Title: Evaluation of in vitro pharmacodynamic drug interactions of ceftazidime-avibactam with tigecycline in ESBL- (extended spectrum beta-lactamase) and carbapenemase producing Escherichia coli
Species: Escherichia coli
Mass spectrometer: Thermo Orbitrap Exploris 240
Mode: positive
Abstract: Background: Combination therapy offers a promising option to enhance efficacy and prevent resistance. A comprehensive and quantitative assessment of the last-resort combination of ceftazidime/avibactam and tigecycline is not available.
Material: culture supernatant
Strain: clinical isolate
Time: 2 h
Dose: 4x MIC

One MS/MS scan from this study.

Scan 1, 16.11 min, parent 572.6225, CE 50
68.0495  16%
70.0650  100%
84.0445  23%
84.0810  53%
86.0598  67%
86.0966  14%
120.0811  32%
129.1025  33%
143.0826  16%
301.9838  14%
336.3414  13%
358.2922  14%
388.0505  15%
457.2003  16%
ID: Fragments with one fitting formula: 129.1025 C6H13N2O+, 120.0811 C8H10N+, 86.0966 C5H12N+, 86.0598 C4H8NO+, 84.0810 C5H10N+, 84.0445 C4H6NO+, 70.0650 C4H8N+, 68.0495 C4H6N+. No formula scored well. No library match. The spectrum may be mixed.
